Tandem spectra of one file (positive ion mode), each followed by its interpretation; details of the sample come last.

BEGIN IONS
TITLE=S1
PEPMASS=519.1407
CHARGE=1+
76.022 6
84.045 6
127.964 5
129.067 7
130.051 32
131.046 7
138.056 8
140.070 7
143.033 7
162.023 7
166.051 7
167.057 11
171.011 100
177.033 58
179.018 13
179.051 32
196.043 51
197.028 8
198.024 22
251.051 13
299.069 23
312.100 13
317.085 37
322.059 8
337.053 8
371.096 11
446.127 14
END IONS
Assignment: Ion C19H27N4O11S+, likely [M+H]+ of C19H26N4O11S; structure open. Confidence 0.78. RT = 0.5 min.
Annotated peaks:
  322.059 C11H16NO8S+
  312.100 C13H18N3O4S+
  299.069 C12H15N2O5S+
  198.024 C4H8NO8+
  196.043 C9H10NO2S+
  179.051 C8H9N3S+•
  179.018 C5H7O7+
  171.011 C7H7O3S+
  167.057 C6H7N4O2+
  140.070 C7H10NO2+
  138.056 C7H8NO2+
  131.046 C4H7N2O3+
  129.067 C5H9N2O2+
  84.045 C4H6NO+
  76.022 C2H6NS+

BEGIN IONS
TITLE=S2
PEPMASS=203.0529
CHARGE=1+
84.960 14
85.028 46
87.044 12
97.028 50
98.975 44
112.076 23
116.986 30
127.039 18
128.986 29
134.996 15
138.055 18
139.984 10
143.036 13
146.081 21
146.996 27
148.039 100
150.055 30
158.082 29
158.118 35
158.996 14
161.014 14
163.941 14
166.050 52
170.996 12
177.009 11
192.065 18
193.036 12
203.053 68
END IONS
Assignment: Ion formula probably C6H12NaO6+. A better scan would help confirm this. Much of the strong signal is not assigned to this ion. RT = 0.5 min

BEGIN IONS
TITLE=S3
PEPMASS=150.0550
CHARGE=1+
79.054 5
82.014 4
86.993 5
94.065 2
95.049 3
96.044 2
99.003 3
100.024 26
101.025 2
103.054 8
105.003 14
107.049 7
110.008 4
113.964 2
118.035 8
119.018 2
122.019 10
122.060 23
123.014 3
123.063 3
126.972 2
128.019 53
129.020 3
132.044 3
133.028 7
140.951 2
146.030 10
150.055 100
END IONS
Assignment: Ion formula C8H8NO2+; adduct and structure open. A better scan would help confirm this. RT = 0.5 min

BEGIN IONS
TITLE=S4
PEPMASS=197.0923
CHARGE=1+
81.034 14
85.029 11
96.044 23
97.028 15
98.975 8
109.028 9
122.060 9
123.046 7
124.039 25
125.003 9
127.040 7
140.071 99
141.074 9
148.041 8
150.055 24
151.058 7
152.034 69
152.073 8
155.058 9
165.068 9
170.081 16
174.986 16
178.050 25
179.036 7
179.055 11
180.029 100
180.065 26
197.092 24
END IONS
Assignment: Ion C9H13N2O3+, likely [M+H]+ of C9H12N2O3; structure open. A better scan would help confirm this. Confidence 0.76. RT = 0.5 min.
Annotated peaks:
  197.092 C9H13N2O3+ precursor
  180.065 C9H10NO3+
  170.081 C8H12NO3+
  152.034 C7H6NO3+
  150.055 C8H8NO2+
  140.071 C7H10NO2+
  124.039 C6H6NO2+
  122.060 C7H8NO+
  109.028 C6H5O2+
  97.028 C5H5O2+
  96.044 C5H6NO+
  85.029 C4H5O2+
  81.034 C5H5O+

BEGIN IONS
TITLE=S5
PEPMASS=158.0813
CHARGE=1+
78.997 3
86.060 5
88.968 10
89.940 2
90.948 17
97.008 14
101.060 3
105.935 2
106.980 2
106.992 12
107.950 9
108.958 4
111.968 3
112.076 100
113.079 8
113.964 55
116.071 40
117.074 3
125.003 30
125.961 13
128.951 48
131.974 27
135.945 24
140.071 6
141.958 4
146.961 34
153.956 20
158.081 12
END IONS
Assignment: Ion C7H12NO3+, likely [M+H]+ of C7H11NO3; structure open. Much of the strong signal is not assigned to this ion. RT = 0.5 min

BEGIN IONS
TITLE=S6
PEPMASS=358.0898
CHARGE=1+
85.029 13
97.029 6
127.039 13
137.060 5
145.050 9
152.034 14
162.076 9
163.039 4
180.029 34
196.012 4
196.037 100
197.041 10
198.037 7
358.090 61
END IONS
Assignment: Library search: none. Candidate ion formulas, none certain: C13H16N3O9+ (94% of fragment height). Neutral losses: C6H10O5 to 196.037. By mass alone: 97.029 C5H5O2+, 85.029 C4H5O2+. RT = 0.5 min

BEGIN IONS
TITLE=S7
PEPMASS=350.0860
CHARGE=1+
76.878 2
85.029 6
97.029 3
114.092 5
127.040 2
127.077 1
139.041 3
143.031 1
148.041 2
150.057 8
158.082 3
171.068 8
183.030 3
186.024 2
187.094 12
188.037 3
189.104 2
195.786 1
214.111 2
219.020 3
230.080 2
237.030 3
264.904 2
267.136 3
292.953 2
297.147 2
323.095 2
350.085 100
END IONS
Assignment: Ion formula C14H17NNaO8+; adduct and structure open. This ion alone may not settle the call. RT = 0.5 min

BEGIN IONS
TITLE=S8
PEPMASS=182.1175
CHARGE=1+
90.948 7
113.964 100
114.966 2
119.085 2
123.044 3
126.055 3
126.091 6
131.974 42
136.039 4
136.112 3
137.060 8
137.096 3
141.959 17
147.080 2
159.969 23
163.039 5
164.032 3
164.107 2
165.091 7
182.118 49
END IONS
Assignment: Ion formula probably C10H16NO2+. Much of the strong signal is not assigned to this ion. RT = 0.6 min

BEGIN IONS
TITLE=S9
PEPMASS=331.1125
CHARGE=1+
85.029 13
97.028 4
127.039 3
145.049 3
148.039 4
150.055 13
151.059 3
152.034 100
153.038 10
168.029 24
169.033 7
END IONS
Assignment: Ion C13H19N2O8+, likely [M+NH4]+ of C13H15NO8; structure open. Confidence 0.71. RT = 0.6 min.
Annotated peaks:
  168.029 C7H6NO4+
  152.034 C7H6NO3+
  150.055 C8H8NO2+
  97.028 C5H5O2+
  85.029 C4H5O2+

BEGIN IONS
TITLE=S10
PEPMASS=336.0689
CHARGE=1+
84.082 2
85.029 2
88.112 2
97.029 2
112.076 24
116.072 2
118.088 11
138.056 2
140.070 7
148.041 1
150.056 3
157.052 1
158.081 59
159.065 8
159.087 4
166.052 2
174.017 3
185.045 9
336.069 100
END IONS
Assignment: Ion formula probably C13H15NNaO8+. Confidence 0.51. RT = 0.6 min.
Annotated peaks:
  336.069 C13H15NNaO8+ precursor
  185.045 C8H9O5+
  159.065 C7H11O4+
  158.081 C7H12NO3+
  140.070 C7H10NO2+
  112.076 C6H10NO+

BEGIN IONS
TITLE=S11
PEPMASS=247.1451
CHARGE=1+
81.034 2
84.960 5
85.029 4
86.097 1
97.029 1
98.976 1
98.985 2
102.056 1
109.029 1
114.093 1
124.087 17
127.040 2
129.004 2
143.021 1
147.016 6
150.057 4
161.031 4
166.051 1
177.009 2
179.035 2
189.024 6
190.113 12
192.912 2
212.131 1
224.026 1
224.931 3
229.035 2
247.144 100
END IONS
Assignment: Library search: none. No confident formula. By mass alone: 124.087 C6H10N3+, 109.029 C6H5O2+, 102.056 C4H8NO2+, 81.034 C5H5O+. RT = 0.6 min

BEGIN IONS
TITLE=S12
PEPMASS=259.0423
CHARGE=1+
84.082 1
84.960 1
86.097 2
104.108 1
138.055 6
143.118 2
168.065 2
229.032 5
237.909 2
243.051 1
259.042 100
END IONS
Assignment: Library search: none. No confident formula. Neutral losses: CH2O to 229.032. RT = 0.6 min

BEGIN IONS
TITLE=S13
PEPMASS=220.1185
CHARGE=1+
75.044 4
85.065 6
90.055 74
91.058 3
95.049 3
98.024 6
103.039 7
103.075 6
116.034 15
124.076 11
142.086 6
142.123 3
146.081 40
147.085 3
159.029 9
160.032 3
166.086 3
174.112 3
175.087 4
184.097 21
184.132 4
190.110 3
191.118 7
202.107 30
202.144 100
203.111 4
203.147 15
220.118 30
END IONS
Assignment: Likely pantothenic acid, CC(C)(CO)C(O)C(=O)NCCC(=O)O (C9H17NO5, [M+H]+). Confidence 0.84. RT = 0.6 min.
Annotated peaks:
  220.118 C9H18NO5+ precursor
  202.107 C9H16NO4+
  184.097 C9H14NO3+
  146.081 C6H12NO3+
  142.086 C7H12NO2+
  124.076 C7H10NO+
  116.034 C4H6NO3+
  103.075 C5H11O2+
  103.039 C4H7O3+
  98.024 C4H4NO2+
  90.055 C3H8NO2+
  85.065 C5H9O+
Candidates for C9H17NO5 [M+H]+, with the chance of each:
  84% pantothenic acid, CC(C)(CO)C(O)C(=O)NCCC(=O)O
  16% not listed

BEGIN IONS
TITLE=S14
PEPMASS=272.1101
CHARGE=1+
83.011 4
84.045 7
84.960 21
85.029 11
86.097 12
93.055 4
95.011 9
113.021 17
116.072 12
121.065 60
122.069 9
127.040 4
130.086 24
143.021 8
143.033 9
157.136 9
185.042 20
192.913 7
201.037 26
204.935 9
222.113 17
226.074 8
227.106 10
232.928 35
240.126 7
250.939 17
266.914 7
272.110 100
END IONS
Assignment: Ion formula probably C10H19NNaO6+. This ion alone may not settle the call. Confidence 0.59. RT = 0.6 min.
Annotated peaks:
  272.110 C10H19NNaO6+ precursor
  201.037 C6H10NaO6+
  185.042 C6H10NaO5+
  143.033 C6H7O4+
  143.021 C5H5NO4+•
  130.086 C6H12NO2+
  121.065 C8H9O+
  113.021 C3H6NaO3+
  93.055 C3H9O3+
  86.097 C5H12N+
  85.029 C4H5O2+
  84.045 C4H6NO+
  83.011 C2H4NaO2+

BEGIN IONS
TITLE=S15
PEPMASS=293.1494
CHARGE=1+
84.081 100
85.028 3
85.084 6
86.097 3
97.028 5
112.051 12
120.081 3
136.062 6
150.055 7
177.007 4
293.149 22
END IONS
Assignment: Ion formula probably C15H21N2O4+. Confidence 0.52. RT = 0.6 min.
Annotated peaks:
  293.149 C15H21N2O4+ precursor
  150.055 C8H8NO2+
  97.028 C5H5O2+
  84.081 C5H10N+

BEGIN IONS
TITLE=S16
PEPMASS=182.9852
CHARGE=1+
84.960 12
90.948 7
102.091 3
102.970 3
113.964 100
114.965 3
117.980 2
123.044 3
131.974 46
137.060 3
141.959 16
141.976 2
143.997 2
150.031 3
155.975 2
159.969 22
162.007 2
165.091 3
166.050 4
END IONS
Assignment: Likely inorganic or metal-containing ion. Confidence 0.80. RT = 0.6 min

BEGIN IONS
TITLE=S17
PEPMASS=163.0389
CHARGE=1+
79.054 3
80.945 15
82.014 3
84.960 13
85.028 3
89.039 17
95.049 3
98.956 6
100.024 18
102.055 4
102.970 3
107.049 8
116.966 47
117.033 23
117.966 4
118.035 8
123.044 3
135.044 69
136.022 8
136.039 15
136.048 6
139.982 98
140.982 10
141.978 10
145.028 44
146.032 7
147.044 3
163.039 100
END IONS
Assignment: Ion formula probably C9H7O3+. RT = 0.6 min

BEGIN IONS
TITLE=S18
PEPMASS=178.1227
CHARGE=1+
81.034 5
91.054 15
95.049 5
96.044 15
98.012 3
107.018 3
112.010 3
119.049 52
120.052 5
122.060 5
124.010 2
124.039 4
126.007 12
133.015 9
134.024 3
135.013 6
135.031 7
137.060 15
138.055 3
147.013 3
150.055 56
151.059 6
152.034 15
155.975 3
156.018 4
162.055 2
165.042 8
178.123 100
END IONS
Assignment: Ion C11H16NO+, likely [M+H]+ of C11H15NO; structure open. RT = 0.6 min

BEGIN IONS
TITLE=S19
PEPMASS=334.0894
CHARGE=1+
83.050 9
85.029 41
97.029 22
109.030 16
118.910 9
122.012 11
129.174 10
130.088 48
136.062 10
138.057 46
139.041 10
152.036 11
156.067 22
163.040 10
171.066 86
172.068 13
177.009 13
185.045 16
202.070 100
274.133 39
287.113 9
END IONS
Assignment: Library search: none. No confident formula. By mass alone: 97.029 C5H5O2+, 85.029 C4H5O2+. RT = 0.6 min

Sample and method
Source: Zea mays
Instrument: Q-Exactive
Preparation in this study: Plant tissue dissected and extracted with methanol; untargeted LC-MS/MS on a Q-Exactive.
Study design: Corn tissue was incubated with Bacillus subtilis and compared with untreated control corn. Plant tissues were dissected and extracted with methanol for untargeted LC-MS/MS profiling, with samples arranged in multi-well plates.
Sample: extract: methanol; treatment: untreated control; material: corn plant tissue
Project: Corn-Bacillus Interaction V
